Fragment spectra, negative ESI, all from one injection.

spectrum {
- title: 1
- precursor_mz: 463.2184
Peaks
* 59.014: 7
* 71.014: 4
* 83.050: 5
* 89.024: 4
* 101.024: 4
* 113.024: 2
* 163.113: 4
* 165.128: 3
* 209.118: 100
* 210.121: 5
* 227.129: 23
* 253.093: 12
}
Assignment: C21H35O11-; most likely C21H36O11 as [M-H]-. No structure assigned. (p = 0.86). Energy setting: 27.5.
Annotated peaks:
- 59.014 = C2H3O2-
- 83.050 = C5H7O-
- 101.024 = C4H5O3-
- 209.118 = C12H17O3-
- 227.129 = C12H19O4-
- 253.093 = C9H17O8-

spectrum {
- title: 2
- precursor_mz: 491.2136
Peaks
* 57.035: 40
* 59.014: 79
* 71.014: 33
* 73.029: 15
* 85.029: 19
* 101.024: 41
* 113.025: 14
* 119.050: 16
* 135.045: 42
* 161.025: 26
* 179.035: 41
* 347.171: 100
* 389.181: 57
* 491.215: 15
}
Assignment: C22H35O12-; most likely C22H36O12 as [M-H]-. No structure assigned. (p = 1.00). Energy setting: 27.5.
Annotated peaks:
- 57.035 = C3H5O-
- 59.014 = C2H3O2-
- 71.014 = C3H3O2-
- 73.029 = C3H5O2-
- 85.029 = C4H5O2-
- 101.024 = C4H5O3-
- 113.025 = C5H5O3-
- 119.050 = C8H7O-
- 135.045 = C8H7O2-
- 161.025 = C9H5O3-
- 179.035 = C9H7O4-
- 491.215 = C22H35O12- (precursor)

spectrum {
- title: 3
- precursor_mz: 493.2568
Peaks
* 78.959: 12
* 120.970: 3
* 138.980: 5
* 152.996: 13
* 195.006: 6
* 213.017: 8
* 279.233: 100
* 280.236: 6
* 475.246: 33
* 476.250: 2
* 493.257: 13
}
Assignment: C23H42O9P-; most likely C23H43O9P as [M-H]-. No structure assigned. Energy setting: 27.5.

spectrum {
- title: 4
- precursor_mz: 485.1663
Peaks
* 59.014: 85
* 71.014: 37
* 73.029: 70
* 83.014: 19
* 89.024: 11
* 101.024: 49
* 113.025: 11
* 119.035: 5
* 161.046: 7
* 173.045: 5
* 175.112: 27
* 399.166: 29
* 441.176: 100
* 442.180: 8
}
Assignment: C22H29O12-; most likely C22H30O12 as [M-H]-. No structure assigned. (p = 0.96). Energy setting: 27.5.
Annotated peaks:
- 59.014 = C2H3O2-
- 71.014 = C3H3O2-
- 73.029 = C3H5O2-
- 83.014 = C4H3O2-
- 89.024 = C3H5O3-
- 101.024 = C4H5O3-
- 113.025 = C5H5O3-
- 119.035 = C4H7O4-
- 161.046 = C6H9O5-
- 173.045 = C7H9O5-
- 175.112 = C12H15O-

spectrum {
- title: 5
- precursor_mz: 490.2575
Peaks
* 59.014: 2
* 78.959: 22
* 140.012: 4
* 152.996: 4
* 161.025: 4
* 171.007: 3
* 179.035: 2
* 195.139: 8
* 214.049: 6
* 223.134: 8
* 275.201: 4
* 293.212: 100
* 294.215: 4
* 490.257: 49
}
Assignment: Composition C23H41NO8P-; not identified further. Energy setting: 27.5.

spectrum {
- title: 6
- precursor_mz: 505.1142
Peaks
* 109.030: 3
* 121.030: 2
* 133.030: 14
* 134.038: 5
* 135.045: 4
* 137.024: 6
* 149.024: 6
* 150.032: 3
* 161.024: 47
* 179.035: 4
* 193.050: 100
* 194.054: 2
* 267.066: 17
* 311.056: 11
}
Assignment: Best ion formula, uncertain: C27H21O10-. (p = 0.51). Energy setting: 27.5.
Annotated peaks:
- 133.030 = C8H5O2-
- 137.024 = C7H5O3-
- 149.024 = C8H5O3-
- 161.024 = C9H5O3-
- 179.035 = C9H7O4-
- 193.050 = C10H9O4-

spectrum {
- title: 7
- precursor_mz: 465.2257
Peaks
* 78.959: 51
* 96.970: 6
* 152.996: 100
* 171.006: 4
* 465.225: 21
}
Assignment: Probably LPA 18:2;O2, C21H39O9P, as [M-H]-. (p = 0.88). Energy setting: 27.5.
Annotated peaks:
- 78.959 = O3P-
- 96.970 = H2O4P-
- 152.996 = C3H6O5P-
- 171.006 = C3H8O6P-
- 465.225 = C21H38O9P- (precursor)

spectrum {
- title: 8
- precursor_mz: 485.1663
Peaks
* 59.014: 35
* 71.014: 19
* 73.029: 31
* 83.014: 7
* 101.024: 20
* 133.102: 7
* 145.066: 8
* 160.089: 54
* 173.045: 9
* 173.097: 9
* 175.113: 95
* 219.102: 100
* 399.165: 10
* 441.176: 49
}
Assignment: C22H29O12-; most likely C22H30O12 as [M-H]-. No structure assigned. (p = 0.99). Energy setting: 27.5.
Annotated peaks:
- 59.014 = C2H3O2-
- 71.014 = C3H3O2-
- 73.029 = C3H5O2-
- 83.014 = C4H3O2-
- 101.024 = C4H5O3-
- 133.102 = C10H13-
- 145.066 = C10H9O-
- 160.089 = C11H12O-•
- 173.045 = C7H9O5-
- 173.097 = C12H13O-
- 175.113 = C12H15O-

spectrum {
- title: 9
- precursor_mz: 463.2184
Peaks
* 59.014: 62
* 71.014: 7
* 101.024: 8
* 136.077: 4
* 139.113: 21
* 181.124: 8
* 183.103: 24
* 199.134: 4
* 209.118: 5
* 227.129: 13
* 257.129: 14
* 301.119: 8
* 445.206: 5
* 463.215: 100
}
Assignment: Mass differences fit C12H20O10 to 139.113. By mass alone: 139.113 C9H15O-, 136.077 C8H10NO-, 101.024 C4H5O3-, 71.014 C3H3O2-, 59.014 C2H3O2-. Energy setting: 27.5.

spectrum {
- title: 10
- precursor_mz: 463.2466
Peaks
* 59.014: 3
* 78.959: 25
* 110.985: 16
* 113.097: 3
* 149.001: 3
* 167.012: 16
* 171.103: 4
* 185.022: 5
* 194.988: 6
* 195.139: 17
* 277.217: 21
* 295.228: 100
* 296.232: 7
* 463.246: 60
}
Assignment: C22H40O8P-; most likely C22H41O8P as [M-H]-. No structure assigned. Energy setting: 27.5.

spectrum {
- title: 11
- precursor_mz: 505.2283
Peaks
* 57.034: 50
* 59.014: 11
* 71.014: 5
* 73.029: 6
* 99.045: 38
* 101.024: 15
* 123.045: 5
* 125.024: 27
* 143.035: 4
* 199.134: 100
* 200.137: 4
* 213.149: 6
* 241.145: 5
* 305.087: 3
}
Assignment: Best ion formula, uncertain: C23H37O12-. (p = 0.74). Energy setting: 27.5.
Annotated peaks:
- 57.034 = C3H5O-
- 59.014 = C2H3O2-
- 71.014 = C3H3O2-
- 73.029 = C3H5O2-
- 99.045 = C5H7O2-
- 101.024 = C4H5O3-
- 123.045 = C7H7O2-
- 125.024 = C6H5O3-
- 199.134 = C11H19O3-
- 241.145 = C13H21O4-

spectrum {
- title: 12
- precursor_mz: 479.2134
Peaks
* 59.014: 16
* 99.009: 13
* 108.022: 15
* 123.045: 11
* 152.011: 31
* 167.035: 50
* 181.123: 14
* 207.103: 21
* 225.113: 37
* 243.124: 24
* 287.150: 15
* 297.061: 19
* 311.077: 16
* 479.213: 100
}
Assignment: By mass alone: 123.045 C7H7O2-, 99.009 C4H3O3-, 59.014 C2H3O2-. Energy setting: 27.5.

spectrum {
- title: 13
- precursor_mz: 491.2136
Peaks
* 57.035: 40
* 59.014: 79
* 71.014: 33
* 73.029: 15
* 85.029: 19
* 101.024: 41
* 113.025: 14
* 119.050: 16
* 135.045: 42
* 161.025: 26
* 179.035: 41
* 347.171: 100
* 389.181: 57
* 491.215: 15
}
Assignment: C22H35O12-; most likely C22H36O12 as [M-H]-. No structure assigned. (p = 1.00). Energy setting: 27.5.
Annotated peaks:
- 57.035 = C3H5O-
- 59.014 = C2H3O2-
- 71.014 = C3H3O2-
- 73.029 = C3H5O2-
- 85.029 = C4H5O2-
- 101.024 = C4H5O3-
- 113.025 = C5H5O3-
- 119.050 = C8H7O-
- 135.045 = C8H7O2-
- 161.025 = C9H5O3-
- 179.035 = C9H7O4-
- 491.215 = C22H35O12- (precursor)

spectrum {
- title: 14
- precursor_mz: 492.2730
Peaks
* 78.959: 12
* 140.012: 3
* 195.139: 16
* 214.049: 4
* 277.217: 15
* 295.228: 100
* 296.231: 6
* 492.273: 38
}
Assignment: Composition C23H43NO8P-; not identified further. Energy setting: 27.5.

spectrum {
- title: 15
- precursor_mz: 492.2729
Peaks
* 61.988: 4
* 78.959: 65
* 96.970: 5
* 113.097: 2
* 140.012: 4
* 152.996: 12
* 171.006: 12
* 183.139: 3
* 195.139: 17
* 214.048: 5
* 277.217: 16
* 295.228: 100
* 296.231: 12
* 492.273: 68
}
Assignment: Composition C23H43NO8P-; not identified further. Energy setting: 27.5.

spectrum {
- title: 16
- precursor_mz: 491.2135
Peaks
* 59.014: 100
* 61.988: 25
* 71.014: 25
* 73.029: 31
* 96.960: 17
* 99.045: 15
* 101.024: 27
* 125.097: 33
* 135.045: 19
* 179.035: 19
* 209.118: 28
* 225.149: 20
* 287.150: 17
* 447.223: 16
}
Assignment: By mass alone: 125.097 C8H13O-, 101.024 C4H5O3-, 99.045 C5H7O2-, 73.029 C3H5O2-, 71.014 C3H3O2-, 59.014 C2H3O2-. Energy setting: 27.5.

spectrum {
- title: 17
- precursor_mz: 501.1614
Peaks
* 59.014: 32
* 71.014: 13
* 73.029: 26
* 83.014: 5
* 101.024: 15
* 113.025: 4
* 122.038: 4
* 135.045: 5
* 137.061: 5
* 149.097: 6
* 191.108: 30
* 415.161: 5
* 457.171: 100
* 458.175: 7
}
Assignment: C22H29O13-; most likely C22H30O13 as [M-H]-. No structure assigned. (p = 0.98). Energy setting: 27.5.
Annotated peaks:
- 59.014 = C2H3O2-
- 71.014 = C3H3O2-
- 73.029 = C3H5O2-
- 83.014 = C4H3O2-
- 101.024 = C4H5O3-
- 113.025 = C5H5O3-
- 135.045 = C8H7O2-
- 137.061 = C8H9O2-
- 149.097 = C10H13O-
- 191.108 = C12H15O2-
- 415.161 = C19H27O10- loss of C3H2O3

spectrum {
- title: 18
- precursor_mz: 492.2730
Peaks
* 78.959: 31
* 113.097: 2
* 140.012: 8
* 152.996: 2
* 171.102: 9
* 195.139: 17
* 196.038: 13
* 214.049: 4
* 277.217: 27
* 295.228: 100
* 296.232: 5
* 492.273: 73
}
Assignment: Composition C23H43NO8P-; not identified further. Energy setting: 27.5.

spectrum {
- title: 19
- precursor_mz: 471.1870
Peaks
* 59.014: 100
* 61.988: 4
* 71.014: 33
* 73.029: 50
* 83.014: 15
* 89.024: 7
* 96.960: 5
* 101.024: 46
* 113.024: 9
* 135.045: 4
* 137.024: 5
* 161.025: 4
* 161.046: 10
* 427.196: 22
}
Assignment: C22H31O11-; most likely C22H32O11 as [M-H]-. No structure assigned. (p = 0.87). Energy setting: 27.5.
Annotated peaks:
- 59.014 = C2H3O2-
- 71.014 = C3H3O2-
- 73.029 = C3H5O2-
- 83.014 = C4H3O2-
- 89.024 = C3H5O3-
- 101.024 = C4H5O3-
- 113.024 = C5H5O3-
- 135.045 = C8H7O2-
- 137.024 = C7H5O3-
- 161.025 = C9H5O3-
- 161.046 = C6H9O5-

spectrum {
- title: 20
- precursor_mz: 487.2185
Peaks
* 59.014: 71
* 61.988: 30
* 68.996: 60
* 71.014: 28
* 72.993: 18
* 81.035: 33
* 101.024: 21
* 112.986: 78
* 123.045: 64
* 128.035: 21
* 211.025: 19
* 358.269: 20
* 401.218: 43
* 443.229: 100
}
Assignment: Composition C23H35O11-; not identified further. Energy setting: 27.5.

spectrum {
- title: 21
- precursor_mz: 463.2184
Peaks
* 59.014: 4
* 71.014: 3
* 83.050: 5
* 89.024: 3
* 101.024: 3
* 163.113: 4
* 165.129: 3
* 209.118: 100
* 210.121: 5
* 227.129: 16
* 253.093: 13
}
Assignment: C21H35O11-; most likely C21H36O11 as [M-H]-. No structure assigned. (p = 0.86). Energy setting: 27.5.
Annotated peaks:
- 59.014 = C2H3O2-
- 83.050 = C5H7O-
- 209.118 = C12H17O3-
- 227.129 = C12H19O4-

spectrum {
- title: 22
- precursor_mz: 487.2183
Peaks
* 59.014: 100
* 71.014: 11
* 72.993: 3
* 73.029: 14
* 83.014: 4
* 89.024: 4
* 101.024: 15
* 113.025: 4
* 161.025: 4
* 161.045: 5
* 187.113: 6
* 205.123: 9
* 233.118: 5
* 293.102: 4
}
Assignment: Best ion formula, uncertain: C23H35O11-. (p = 0.83). Energy setting: 27.5.
Annotated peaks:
- 59.014 = C2H3O2-
- 71.014 = C3H3O2-
- 73.029 = C3H5O2-
- 89.024 = C3H5O3-
- 101.024 = C4H5O3-
- 161.025 = C9H5O3-
- 161.045 = C6H9O5-
- 187.113 = C13H15O-
- 205.123 = C13H17O2-

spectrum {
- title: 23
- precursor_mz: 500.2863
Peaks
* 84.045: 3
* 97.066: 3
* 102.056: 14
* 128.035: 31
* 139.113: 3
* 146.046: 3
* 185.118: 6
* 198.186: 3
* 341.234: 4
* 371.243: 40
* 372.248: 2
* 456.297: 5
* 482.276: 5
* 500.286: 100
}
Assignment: Composition C25H42NO9-; not identified further. (p = 0.93). Energy setting: 27.5.
Annotated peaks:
- 84.045 = C4H6NO-
- 97.066 = C6H9O-
- 102.056 = C4H8NO2-
- 128.035 = C5H6NO3-
- 139.113 = C9H15O-
- 146.046 = C5H8NO4-
- 185.118 = C10H17O3-
- 198.186 = C12H24NO-
- 341.234 = C19H33O5- loss of C6H9NO4
- 456.297 = C24H42NO7- loss of CO2
- 500.286 = C25H42NO9- (precursor)

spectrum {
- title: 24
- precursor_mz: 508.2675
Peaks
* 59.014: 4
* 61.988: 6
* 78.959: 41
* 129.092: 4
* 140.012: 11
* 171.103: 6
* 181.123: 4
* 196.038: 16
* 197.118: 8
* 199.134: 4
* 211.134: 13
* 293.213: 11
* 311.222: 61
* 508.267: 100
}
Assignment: Composition C23H43NO9P-; not identified further. Likely class: Glycerophospholipids. (p = 0.96). Energy setting: 27.5.
Annotated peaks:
- 59.014 = C2H3O2-
- 78.959 = O3P-
- 129.092 = C7H13O2-
- 140.012 = C2H7NO4P-
- 171.103 = C9H15O3-
- 196.038 = C9H8O5-•
- 197.118 = C11H17O3-
- 199.134 = C11H19O3-
- 211.134 = C12H19O3-
- 293.213 = C18H29O3-
- 508.267 = C23H43NO9P- (precursor)

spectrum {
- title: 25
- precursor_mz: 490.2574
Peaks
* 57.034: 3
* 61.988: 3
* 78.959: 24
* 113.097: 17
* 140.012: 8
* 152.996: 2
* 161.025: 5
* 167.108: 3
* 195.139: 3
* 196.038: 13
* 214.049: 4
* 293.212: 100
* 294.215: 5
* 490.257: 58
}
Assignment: Composition C23H41NO8P-; not identified further. Energy setting: 27.5.

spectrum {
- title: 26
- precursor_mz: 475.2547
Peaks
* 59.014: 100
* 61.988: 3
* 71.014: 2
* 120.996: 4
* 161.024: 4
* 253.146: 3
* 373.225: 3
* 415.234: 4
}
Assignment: Best ion formula, uncertain: C23H39O10-. (p = 0.69). Energy setting: 27.5.
Annotated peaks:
- 59.014 = C2H3O2-
- 415.234 = C21H35O8- loss of C2H4O2

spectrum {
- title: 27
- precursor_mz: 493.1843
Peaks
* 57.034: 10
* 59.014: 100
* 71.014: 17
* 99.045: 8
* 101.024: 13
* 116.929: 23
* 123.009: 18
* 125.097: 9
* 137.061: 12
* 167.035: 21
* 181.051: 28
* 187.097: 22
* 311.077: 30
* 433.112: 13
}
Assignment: By mass alone: 101.024 C4H5O3-, 99.045 C5H7O2-, 71.014 C3H3O2-, 59.014 C2H3O2-, 57.034 C3H5O-. Energy setting: 27.5.

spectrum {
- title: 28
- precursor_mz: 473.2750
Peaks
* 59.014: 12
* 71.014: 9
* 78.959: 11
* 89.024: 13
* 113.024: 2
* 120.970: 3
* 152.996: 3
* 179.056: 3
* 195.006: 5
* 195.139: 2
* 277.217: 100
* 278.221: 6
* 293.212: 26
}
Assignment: Mass differences fit C6H12O6 to 293.212. By mass alone: 89.024 C3H5O3-, 71.014 C3H3O2-, 59.014 C2H3O2-. Energy setting: 27.5.

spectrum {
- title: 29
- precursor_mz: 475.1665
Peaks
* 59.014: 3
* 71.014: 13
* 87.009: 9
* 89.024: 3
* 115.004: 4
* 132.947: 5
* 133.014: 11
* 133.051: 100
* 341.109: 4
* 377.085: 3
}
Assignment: By mass alone: 87.009 C3H3O3-, 71.014 C3H3O2-. Energy setting: 27.5.

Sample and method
Source given for the study: Canna indica
Mass spectrometer: Q Exactive
Study: Reference metabolome of Canna indica, several tissues, redundant spectra removed
